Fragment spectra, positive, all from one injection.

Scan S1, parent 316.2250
strong (>30%): 86.096 [C5H12N+]
medium (5-30%): 41.037 44.048 [C2H6N+] 69.068 98.096 [C6H12N+] 150.022 224.070
weak (<5%): 43.054 67.052 70.064 [C4H8N+] 94.979 121.064 [C8H9O+] 130.062 186.996
What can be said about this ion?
Likely formula C15H29N3O4 ([M+H]+, ion C15H30N3O4+). This scan alone may not settle the call. Estimated probability 0.93. Retention 2.7 min.
Structure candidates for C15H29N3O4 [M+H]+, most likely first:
Leu-Ala-Leu, CC(C)CC(N)C(=O)NC(C)C(=O)NC(CC(C)C)C(=O)O, p=12%
something else, p=88%

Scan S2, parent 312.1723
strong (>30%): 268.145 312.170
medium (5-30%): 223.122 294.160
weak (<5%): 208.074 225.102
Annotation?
Composition C18H22N3O2+; not identified further. Retention 2.7 min.

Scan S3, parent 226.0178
strong (>30%): 56.979 [C2HS+] 68.012 [C3H2NO+] 80.048 [C5H6N+] 118.029 135.870 151.008 [C7H5NOS+•]
medium (5-30%): 53.037 [C4H5+] 66.034 [C4H4N+] 69.033 [C4H5O+] 81.032 [C5H5O+] 84.972 97.009 104.959 107.037 [C6H5NO+•] 119.035 [C7H5NO+•] 122.004 [C6H4NS+] 123.013 [C6H5NS+•] 178.048 [C9H8NO3+ loss of OS]
What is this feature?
Likely formula C9H7NO4S ([M+H]+, ion C9H8NO4S+). This scan alone may not settle the call. Estimated probability 0.85. Retention 2.7 min.
Structure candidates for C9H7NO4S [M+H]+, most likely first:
8-hydroxyquinoline-5-sulfonic acid, O=S(=O)(O)c1ccc(O)c2ncccc12, p=11%
something else, p=89%

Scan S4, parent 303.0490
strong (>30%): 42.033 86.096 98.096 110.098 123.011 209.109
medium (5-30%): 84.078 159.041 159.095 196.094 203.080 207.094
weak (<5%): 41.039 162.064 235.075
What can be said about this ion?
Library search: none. No formula scored well. Low-mass fragments fit 98.096 C6H12N+, 86.096 C5H12N+, 42.033 C2H4N+. Retention 2.6 min.

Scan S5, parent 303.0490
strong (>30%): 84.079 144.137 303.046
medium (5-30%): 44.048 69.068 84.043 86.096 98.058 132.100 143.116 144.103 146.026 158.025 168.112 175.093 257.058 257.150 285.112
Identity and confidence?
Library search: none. No formula scored well. Low-mass fragments fit 86.096 C5H12N+, 84.079 C5H10N+, 69.068 C5H9+, 44.048 C2H6N+. Retention 2.7 min.

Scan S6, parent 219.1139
strong (>30%): 120.080 [C8H10N+ loss of C4H5NO2] 174.090 [C11H12NO+ loss of CH3NO] 219.112 [C12H15N2O2+ (precursor)]
medium (5-30%): 72.043 [C3H6NO+] 163.073 [C10H11O2+ loss of C2H4N2] 176.046 191.118 [C11H15N2O+ loss of CO] 211.143
weak (<5%): 120.930 182.048
What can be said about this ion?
Composition C12H15N2O2+; not identified further. Class: Carboxylic acids and derivatives. This scan alone may not settle the call. Estimated probability 0.98. Retention 2.7 min.
Structure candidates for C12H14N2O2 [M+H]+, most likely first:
Cyclo(L-Phe-Ala), CC1NC(=O)C(Cc2ccccc2)NC1=O, p=41%
something else, p=59%

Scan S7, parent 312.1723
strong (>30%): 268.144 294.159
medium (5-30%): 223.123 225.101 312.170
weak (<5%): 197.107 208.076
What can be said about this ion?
Composition C18H22N3O2+; not identified further. Retention 2.7 min.

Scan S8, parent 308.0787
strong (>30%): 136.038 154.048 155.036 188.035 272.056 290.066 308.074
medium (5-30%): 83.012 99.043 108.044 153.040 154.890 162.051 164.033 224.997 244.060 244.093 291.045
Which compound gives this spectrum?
Likely formula C14H13NO7 ([M+H]+, ion C14H14NO7+). Retention 2.6 min.

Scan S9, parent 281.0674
strong (>30%): 55.933 57.033 [C3H5O+] 67.016 77.037 [C6H5+] 79.053 [C6H7+] 82.956 83.013 [C4H3O2+] 85.028 [C4H5O2+] 95.012 [C5H3O2+] 105.033 [C7H5O+] 109.027 [C6H5O2+] 137.060 [C8H9O2+] 151.039 [C8H7O3+] 167.061 171.002 177.056 179.082
medium (5-30%): 105.069 [C8H9+]
Best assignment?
Best ion formula, uncertain: C13H13O7+. Estimated probability 0.58. Retention 2.7 min.

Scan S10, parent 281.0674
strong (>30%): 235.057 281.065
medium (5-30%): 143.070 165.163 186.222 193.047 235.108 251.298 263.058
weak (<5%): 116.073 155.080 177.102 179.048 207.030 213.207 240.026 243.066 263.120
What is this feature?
Best ion formula, uncertain: C13H13O7+. Retention 2.7 min.

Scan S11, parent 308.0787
strong (>30%): 83.012 [C4H3O2+] 99.005 108.044 [C6H6NO+] 120.044 [C7H6NO+] 127.038 [C6H7O3+] 132.044 [C8H6NO+] 135.029 [C4H7O5+] 148.038 [C8H6NO2+] 149.045 160.039 160.073 170.060 188.033 [C10H6NO3+] 198.054 [C12H8NO2+] 244.064
medium (5-30%): 154.061 [C8H10O3+•] 154.976 174.054 [C10H8NO2+]
Annotation?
Best ion formula, uncertain: C14H14NO7+. Estimated probability 0.83. Retention 2.6 min.

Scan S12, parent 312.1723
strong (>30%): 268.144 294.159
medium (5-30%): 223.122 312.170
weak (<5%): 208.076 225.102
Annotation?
Composition C18H22N3O2+; not identified further. Retention 2.7 min.

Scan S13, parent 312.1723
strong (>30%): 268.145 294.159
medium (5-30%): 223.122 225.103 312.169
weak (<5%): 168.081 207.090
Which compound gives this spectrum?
Composition C18H22N3O2+; not identified further. Retention 2.7 min.

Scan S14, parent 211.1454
strong (>30%): 70.065 [C4H8N+]
medium (5-30%): 41.037 57.021 58.027 [C2H4NO+] 81.032 84.957 98.058 105.068 [C8H9+] 168.067 179.081
weak (<5%): 66.984 69.068 71.036 78.967 86.098 154.074
Identity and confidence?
[M+H]+ of C11H18N2O2; probably Cyclo(proline-leucine), CC(C)CC1NC(=O)C2CCCN2C1=O or a near isomer. Class: Carboxylic acids and derivatives. Estimated probability 0.83. Retention 2.7 min.
Structure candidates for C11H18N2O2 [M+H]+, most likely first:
Cyclo(proline-leucine), CC(C)CC1NC(=O)C2CCCN2C1=O, p=83%
something else, p=17%

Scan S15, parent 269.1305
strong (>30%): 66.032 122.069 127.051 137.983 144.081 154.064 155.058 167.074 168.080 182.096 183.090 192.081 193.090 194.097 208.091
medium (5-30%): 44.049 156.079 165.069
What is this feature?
Composition C16H17N2O2+; not identified further. This scan alone may not settle the call. Retention 2.6 min.

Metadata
Sample origin: Aspergillus parvulus
Instrument: 6545 Q-TOF LC/MS
Strain: IBT 22039
Setting: agar plate screening
Medium: malt extract autolysate agar (Oxoid)
Study: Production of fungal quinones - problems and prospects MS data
